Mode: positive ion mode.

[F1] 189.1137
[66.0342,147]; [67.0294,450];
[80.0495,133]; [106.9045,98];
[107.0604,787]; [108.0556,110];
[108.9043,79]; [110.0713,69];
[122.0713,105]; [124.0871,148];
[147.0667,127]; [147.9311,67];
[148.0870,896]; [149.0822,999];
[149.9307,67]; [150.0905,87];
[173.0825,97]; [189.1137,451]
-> Tentative composition C10H13N4+. Observed at 7.4 min.
Peak formulas, by exact mass: 66.0342: C4H4N+ | 67.0294: C3H3N2+ | 80.0495: C5H6N+ | 107.0604: C6H7N2+ loss of C4H6N2 | 108.0556: C5H6N3+ loss of C5H7N | 110.0713: C5H8N3+ loss of C5H5N | 122.0713: C6H8N3+ loss of C4H5N | 124.0871: C6H10N3+ loss of C4H3N | 147.0667: C7H7N4+ loss of C3H6 | 148.0870: C8H10N3+ loss of C2H3N | 149.0822: C7H9N4+ loss of C3H4 | 173.0825: C9H9N4+ loss of CH4 | 189.1137: C10H13N4+ (precursor)

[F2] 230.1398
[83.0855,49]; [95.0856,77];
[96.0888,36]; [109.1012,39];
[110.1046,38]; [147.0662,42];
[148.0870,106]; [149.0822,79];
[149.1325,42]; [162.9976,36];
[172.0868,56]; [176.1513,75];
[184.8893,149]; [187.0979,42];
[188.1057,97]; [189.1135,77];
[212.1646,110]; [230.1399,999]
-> Tentative composition C12H16N5+. A better scan would help confirm this. Observed at 7.3 min.
Peak formulas, by exact mass: 83.0855: C6H11+ | 95.0856: C7H11+ | 109.1012: C8H13+ | 147.0662: C7H7N4+ loss of C5H9N | 148.0870: C8H10N3+ loss of C4H6N2 | 149.0822: C7H9N4+ loss of C5H7N | 172.0868: C10H10N3+ loss of C2H6N2 | 187.0979: C10H11N4+ loss of C2H5N | 188.1057: C10H12N4+• | 189.1135: C10H13N4+ loss of C2H3N | 230.1399: C12H16N5+ (precursor)

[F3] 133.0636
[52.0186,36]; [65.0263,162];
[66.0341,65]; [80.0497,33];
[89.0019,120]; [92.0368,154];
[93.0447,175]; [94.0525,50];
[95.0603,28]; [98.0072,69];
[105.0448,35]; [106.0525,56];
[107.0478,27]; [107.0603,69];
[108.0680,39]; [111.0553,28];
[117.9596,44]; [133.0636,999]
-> Neutral losses: HCN to 106.0525. Small ions: 105.0448 C6H5N2+, 93.0447 C5H5N2+, 66.0341 C4H4N+. No formula scored well. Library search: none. Observed at 7.3 min.

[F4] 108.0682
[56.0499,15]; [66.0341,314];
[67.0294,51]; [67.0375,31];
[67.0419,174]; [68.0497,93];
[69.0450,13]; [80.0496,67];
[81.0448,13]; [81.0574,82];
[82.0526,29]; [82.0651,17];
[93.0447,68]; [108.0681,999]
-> Neutral losses: HCN to 81.0574. Small ions: 93.0447 C5H5N2+, 80.0496 C5H6N+, 68.0497 C4H6N+, 67.0294 C3H3N2+, 66.0341 C4H4N+. No formula scored well. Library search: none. Observed at 7.4 min.

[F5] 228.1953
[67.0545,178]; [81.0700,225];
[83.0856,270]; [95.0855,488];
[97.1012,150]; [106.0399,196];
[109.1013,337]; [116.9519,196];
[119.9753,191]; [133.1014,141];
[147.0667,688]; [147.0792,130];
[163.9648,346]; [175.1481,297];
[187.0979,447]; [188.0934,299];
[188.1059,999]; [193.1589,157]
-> Tentative composition C13H26NO2+. Some main peaks are unassigned, so the spectrum may be mixed. Observed at 7.7 min.

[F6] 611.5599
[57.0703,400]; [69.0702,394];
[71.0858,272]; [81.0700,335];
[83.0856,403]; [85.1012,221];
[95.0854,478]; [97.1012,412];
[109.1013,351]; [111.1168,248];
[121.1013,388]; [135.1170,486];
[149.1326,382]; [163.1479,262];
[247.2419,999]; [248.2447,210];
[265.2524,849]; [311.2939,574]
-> Tentative composition C38H75O5+. This ion alone may not settle the call. Observed at 7.8 min.
Peak formulas, by exact mass: 57.0703: C4H9+ | 69.0702: C5H9+ | 71.0858: C5H11+ | 81.0700: C6H9+ | 83.0856: C6H11+ | 85.1012: C6H13+ | 95.0854: C7H11+ | 97.1012: C7H13+ | 109.1013: C8H13+ | 111.1168: C8H15+ | 121.1013: C9H13+ | 135.1170: C10H15+ | 149.1326: C11H17+ | 163.1479: C12H19+ | 247.2419: C18H31+ | 265.2524: C18H33O+ | 311.2939: C20H39O2+

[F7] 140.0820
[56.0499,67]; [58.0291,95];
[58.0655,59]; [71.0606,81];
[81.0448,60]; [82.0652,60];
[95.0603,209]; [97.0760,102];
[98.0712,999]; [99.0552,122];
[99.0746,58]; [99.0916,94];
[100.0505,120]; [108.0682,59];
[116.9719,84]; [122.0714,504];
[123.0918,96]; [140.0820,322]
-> C6H10N3O+; most likely C6H9N3O as [M+H]+. No structure assigned. Observed at 7.7 min.
Peak formulas, by exact mass: 56.0499: C3H6N+ loss of C3H4N2O | 58.0291: C2H4NO+ loss of C4H6N2 | 58.0655: C3H8N+ loss of C3H2N2O | 71.0606: C3H7N2+ loss of C3H3NO | 81.0448: C4H5N2+ loss of C2H5NO | 82.0652: C5H8N+ loss of CH2N2O | 95.0603: C5H7N2+ loss of CH3NO | 97.0760: C5H9N2+ loss of HNCO | 98.0712: C4H8N3+ loss of C2H2O | 99.0552: C4H7N2O+ loss of C2H3N | 100.0505: C3H6N3O+ loss of C3H4 | 122.0714: C6H8N3+ loss of H2O | 140.0820: C6H10N3O+ (precursor)

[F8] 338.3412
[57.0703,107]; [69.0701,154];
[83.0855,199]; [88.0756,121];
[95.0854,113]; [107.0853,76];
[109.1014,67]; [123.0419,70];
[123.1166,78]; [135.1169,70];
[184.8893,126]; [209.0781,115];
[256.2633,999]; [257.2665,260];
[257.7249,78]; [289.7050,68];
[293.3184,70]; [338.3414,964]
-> C22H44NO+; most likely C22H43NO as [M+H]+. No structure assigned. Observed at 7.4 min.
Peak formulas, by exact mass: 57.0703: C4H9+ | 69.0701: C5H9+ | 83.0855: C6H11+ | 88.0756: C4H10NO+ | 95.0854: C7H11+ | 107.0853: C8H11+ | 109.1014: C8H13+ | 123.1166: C9H15+ | 135.1169: C10H15+ | 256.2633: C16H34NO+ loss of C6H10 | 338.3414: C22H44NO+ (precursor)

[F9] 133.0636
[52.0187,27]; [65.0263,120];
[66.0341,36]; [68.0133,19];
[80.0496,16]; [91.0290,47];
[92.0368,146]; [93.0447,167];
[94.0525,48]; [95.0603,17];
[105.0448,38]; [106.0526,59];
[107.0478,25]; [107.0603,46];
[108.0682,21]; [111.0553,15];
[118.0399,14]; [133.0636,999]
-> Neutral losses: HCN to 106.0526. Small ions: 118.0399 C6H4N3+, 105.0448 C6H5N2+, 93.0447 C5H5N2+, 91.0290 C5H3N2+, 66.0341 C4H4N+. No formula scored well. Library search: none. Observed at 7.6 min.

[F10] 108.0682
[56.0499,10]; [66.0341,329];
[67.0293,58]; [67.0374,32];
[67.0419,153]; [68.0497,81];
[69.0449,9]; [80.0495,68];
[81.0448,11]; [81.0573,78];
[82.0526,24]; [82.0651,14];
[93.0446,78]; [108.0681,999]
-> Neutral losses: HCN to 81.0573. Small ions: 93.0446 C5H5N2+, 80.0495 C5H6N+, 68.0497 C4H6N+, 67.0293 C3H3N2+, 66.0341 C4H4N+. No formula scored well. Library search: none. Observed at 7.6 min.

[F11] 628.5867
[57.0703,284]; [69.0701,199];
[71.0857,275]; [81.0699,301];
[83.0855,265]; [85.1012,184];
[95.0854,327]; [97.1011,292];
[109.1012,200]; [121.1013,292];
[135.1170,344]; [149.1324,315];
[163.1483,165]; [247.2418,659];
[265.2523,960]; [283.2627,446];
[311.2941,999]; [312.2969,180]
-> Tentatively (18-ethoxy-18-oxooctadecan-7-yl) 12-hydroxyoctadecanoate, CCCCCCC(O)CCCCCCCCCCC(=O)OC(CCCCCC)CCCCCCCCCCC(=O)OCC or a related isomer (C38H74O5, [M+NH4]+). Observed at 7.6 min.
Peak formulas, by exact mass: 57.0703: C4H9+ | 69.0701: C5H9+ | 71.0857: C5H11+ | 81.0699: C6H9+ | 83.0855: C6H11+ | 85.1012: C6H13+ | 95.0854: C7H11+ | 97.1011: C7H13+ | 109.1012: C8H13+ | 121.1013: C9H13+ | 135.1170: C10H15+ | 149.1324: C11H17+ | 163.1483: C12H19+ | 247.2418: C18H31+ | 265.2523: C18H33O+ | 283.2627: C18H35O2+ | 311.2941: C20H39O2+
Possible structures for C38H74O5 [M+NH4]+ (probability): (18-ethoxy-18-oxooctadecan-7-yl) 12-hydroxyoctadecanoate, CCCCCCC(O)CCCCCCCCCCC(=O)OC(CCCCCC)CCCCCCCCCCC(=O)OCC 0.22 | other 0.78

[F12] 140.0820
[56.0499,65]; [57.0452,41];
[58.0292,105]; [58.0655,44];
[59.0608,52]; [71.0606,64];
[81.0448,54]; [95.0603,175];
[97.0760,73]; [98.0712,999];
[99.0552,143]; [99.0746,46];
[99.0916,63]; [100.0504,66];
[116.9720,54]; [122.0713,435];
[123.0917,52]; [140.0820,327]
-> C6H10N3O+; most likely C6H9N3O as [M+H]+. No structure assigned. Observed at 7.5 min.
Peak formulas, by exact mass: 56.0499: C3H6N+ loss of C3H4N2O | 57.0452: C2H5N2+ loss of C4H5NO | 58.0292: C2H4NO+ loss of C4H6N2 | 58.0655: C3H8N+ loss of C3H2N2O | 59.0608: C2H7N2+ loss of C4H3NO | 71.0606: C3H7N2+ loss of C3H3NO | 81.0448: C4H5N2+ loss of C2H5NO | 95.0603: C5H7N2+ loss of CH3NO | 97.0760: C5H9N2+ loss of HNCO | 98.0712: C4H8N3+ loss of C2H2O | 99.0552: C4H7N2O+ loss of C2H3N | 100.0504: C3H6N3O+ loss of C3H4 | 122.0713: C6H8N3+ loss of H2O | 140.0820: C6H10N3O+ (precursor)

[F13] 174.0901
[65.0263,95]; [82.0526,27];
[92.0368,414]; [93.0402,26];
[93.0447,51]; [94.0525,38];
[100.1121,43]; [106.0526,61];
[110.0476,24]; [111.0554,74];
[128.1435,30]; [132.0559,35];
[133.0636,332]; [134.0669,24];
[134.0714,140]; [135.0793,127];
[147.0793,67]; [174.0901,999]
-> Neutral losses: HCN to 147.0793. Small ions: 134.0714 C7H8N3+, 132.0559 C7H6N3+, 100.1121 C6H14N+. No formula scored well. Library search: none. Observed at 7.3 min.

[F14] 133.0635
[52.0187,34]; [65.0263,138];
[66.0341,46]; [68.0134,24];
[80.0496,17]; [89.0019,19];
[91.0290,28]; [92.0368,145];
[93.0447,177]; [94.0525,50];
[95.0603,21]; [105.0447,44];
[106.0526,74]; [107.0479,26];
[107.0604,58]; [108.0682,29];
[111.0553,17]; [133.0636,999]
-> Neutral losses: HCN to 106.0526. Small ions: 105.0447 C6H5N2+, 93.0447 C5H5N2+, 91.0290 C5H3N2+, 66.0341 C4H4N+. No formula scored well. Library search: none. Observed at 7.5 min.

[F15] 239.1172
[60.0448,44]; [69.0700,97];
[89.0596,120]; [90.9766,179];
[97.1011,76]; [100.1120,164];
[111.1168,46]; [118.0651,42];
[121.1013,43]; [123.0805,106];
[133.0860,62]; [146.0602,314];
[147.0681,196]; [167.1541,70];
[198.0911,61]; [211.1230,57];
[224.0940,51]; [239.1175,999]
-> Tentative composition C15H15N2O+. A better scan would help confirm this. Observed at 7.3 min.
Peak formulas, by exact mass: 60.0448: C2H6NO+ | 69.0700: C5H9+ | 118.0651: C8H8N+ | 123.0805: C8H11O+ | 146.0602: C9H8NO+ loss of C6H7N | 147.0681: C9H9NO+• | 198.0911: C13H12NO+ loss of C2H3N | 211.1230: C14H15N2+ loss of CO | 224.0940: C14H12N2O+• | 239.1175: C15H15N2O+ (precursor)

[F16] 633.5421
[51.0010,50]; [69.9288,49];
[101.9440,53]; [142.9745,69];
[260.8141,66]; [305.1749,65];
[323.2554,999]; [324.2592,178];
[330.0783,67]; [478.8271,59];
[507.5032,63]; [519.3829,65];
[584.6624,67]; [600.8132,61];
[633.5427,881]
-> C38H74NaO5+; most likely C38H74O5 as [M+Na]+. No structure assigned. This ion alone may not settle the call. Observed at 7.6 min.
Peak formulas, by exact mass: 323.2554: C18H36NaO3+ | 633.5427: C38H74NaO5+ (precursor)

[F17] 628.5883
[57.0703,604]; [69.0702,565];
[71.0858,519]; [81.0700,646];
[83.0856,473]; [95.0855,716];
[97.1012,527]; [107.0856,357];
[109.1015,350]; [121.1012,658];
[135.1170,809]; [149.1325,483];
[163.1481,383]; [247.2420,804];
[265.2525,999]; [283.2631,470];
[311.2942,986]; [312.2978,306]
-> C38H78NO5+; most likely C38H74O5 as [M+NH4]+. No structure assigned. Observed at 7.7 min.
Peak formulas, by exact mass: 57.0703: C4H9+ | 69.0702: C5H9+ | 71.0858: C5H11+ | 81.0700: C6H9+ | 83.0856: C6H11+ | 95.0855: C7H11+ | 97.1012: C7H13+ | 107.0856: C8H11+ | 109.1015: C8H13+ | 121.1012: C9H13+ | 135.1170: C10H15+ | 149.1325: C11H17+ | 163.1481: C12H19+ | 247.2420: C18H31+ | 265.2525: C18H33O+ | 283.2631: C18H35O2+ | 311.2942: C20H39O2+
Possible structures for C38H74O5 [M+NH4]+ (probability): (18-ethoxy-18-oxooctadecan-7-yl) 12-hydroxyoctadecanoate, CCCCCCC(O)CCCCCCCCCCC(=O)OC(CCCCCC)CCCCCCCCCCC(=O)OCC 0.11 | other 0.89

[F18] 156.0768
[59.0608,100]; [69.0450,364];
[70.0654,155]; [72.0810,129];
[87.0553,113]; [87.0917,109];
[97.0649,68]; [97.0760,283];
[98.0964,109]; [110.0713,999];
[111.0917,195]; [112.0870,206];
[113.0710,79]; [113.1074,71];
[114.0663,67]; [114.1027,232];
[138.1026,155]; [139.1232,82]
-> Tentatively histidine, NC(Cc1c[nH]cn1)C(=O)O (C6H9N3O2, [M+H]+). Observed at 7.8 min.
Peak formulas, by exact mass: 59.0608: C2H7N2+ loss of C4H3NO2 | 69.0450: C3H5N2+ loss of C3H5NO2 | 70.0654: C4H8N+ loss of C2H2N2O2 | 72.0810: C4H10N+ loss of C2N2O2 | 87.0553: C3H7N2O+ loss of C3H3NO | 97.0760: C5H9N2+ loss of CHNO2 | 110.0713: C5H8N3+ loss of CH2O2 | 112.0870: C5H10N3+ loss of CO2 | 113.0710: C5H9N2O+ loss of HNCO | 114.0663: C4H8N3O+ loss of C2H2O
Possible structures for C6H9N3O2 [M+H]+ (probability): histidine, NC(Cc1c[nH]cn1)C(=O)O 0.63 | other 0.37

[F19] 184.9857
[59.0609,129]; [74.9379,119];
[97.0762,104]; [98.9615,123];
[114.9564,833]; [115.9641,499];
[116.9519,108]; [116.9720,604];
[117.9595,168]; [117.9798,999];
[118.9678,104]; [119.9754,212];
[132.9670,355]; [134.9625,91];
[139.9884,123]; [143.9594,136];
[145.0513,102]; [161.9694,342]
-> Reads as inorganic or metal-containing ion. A better scan would help confirm this. Observed at 7.6 min.

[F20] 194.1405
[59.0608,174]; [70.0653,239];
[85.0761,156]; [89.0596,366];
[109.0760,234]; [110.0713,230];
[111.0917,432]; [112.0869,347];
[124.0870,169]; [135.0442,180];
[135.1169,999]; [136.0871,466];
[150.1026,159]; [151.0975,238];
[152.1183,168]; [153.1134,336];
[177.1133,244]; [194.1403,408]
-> Tentative composition C9H16N5+. A better scan would help confirm this. Observed at 7.5 min.
Peak formulas, by exact mass: 59.0608: C2H7N2+ | 70.0653: C4H8N+ | 85.0761: C4H9N2+ | 109.0760: C6H9N2+ loss of C3H7N3 | 110.0713: C5H8N3+ loss of C4H8N2 | 111.0917: C6H11N2+ loss of C3H5N3 | 112.0869: C5H10N3+ loss of C4H6N2 | 124.0870: C6H10N3+ loss of C3H6N2 | 136.0871: C7H10N3+ loss of C2H6N2 | 150.1026: C8H12N3+ loss of CH4N2 | 151.0975: C7H11N4+ loss of C2H5N | 152.1183: C8H14N3+ loss of CH2N2 | 153.1134: C7H13N4+ loss of C2H3N | 194.1403: C9H16N5+ (precursor)

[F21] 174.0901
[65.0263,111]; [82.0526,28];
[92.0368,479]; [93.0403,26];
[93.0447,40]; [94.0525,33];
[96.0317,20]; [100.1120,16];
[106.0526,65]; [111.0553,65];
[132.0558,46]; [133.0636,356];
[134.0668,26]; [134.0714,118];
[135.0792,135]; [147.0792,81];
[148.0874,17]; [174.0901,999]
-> Neutral losses: HCN to 147.0792. Small ions: 134.0714 C7H8N3+, 132.0558 C7H6N3+. No formula scored well. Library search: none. Observed at 7.5 min.

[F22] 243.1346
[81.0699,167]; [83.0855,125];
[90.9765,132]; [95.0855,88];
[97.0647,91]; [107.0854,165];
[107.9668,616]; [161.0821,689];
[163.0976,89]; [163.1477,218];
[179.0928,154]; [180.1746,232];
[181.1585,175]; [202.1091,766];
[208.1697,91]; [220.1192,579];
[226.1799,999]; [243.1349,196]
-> Tentative composition C12H15N6+. This ion alone may not settle the call. Some main peaks are unassigned, so the spectrum may be mixed. Observed at 7.6 min.

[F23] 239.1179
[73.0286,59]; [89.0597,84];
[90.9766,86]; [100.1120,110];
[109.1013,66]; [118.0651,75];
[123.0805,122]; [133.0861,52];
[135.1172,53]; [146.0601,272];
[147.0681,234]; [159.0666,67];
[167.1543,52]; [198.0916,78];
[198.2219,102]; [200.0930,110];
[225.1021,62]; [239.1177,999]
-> C15H15N2O+; most likely C15H14N2O as [M+H]+. No structure assigned. Observed at 7.5 min.

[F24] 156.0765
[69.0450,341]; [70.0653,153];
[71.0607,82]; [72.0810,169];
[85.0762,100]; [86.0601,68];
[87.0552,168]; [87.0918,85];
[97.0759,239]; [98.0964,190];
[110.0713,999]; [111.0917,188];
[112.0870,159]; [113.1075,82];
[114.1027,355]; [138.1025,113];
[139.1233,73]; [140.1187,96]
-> Tentatively histidine, NC(Cc1c[nH]cn1)C(=O)O (C6H9N3O2, [M+H]+). Observed at 7.6 min.
Peak formulas, by exact mass: 69.0450: C3H5N2+ loss of C3H5NO2 | 70.0653: C4H8N+ loss of C2H2N2O2 | 71.0607: C3H7N2+ loss of C3H3NO2 | 72.0810: C4H10N+ loss of C2N2O2 | 85.0762: C4H9N2+ loss of C2HNO2 | 86.0601: C4H8NO+ loss of C2H2N2O | 87.0552: C3H7N2O+ loss of C3H3NO | 97.0759: C5H9N2+ loss of CHNO2 | 110.0713: C5H8N3+ loss of CH2O2 | 112.0870: C5H10N3+ loss of CO2
Possible structures for C6H9N3O2 [M+H]+ (probability): histidine, NC(Cc1c[nH]cn1)C(=O)O 0.63 | other 0.37

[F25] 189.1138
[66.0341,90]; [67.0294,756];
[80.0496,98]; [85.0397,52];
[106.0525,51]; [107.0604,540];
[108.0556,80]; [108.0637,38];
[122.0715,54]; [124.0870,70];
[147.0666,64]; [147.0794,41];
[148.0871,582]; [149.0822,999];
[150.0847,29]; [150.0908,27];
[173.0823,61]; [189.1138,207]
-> Tentative composition C10H13N4+. Observed at 7.8 min.
Peak formulas, by exact mass: 66.0341: C4H4N+ | 67.0294: C3H3N2+ | 80.0496: C5H6N+ | 107.0604: C6H7N2+ loss of C4H6N2 | 108.0556: C5H6N3+ loss of C5H7N | 122.0715: C6H8N3+ loss of C4H5N | 124.0870: C6H10N3+ loss of C4H3N | 147.0666: C7H7N4+ loss of C3H6 | 148.0871: C8H10N3+ loss of C2H3N | 149.0822: C7H9N4+ loss of C3H4 | 173.0823: C9H9N4+ loss of CH4 | 189.1138: C10H13N4+ (precursor)

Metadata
Species: Homo sapiens
Mass spectrometer: Q Exactive
Study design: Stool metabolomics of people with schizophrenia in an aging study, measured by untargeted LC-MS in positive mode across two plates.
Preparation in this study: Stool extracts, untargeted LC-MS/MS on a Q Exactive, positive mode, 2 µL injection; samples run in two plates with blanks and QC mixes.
Clinical group: schizophrenia
Method: positive mode, Q Exactive
Material: stool
Data set: Schizophrenia and aging study
Keywords: Metabolomics, Stool, LC/MS
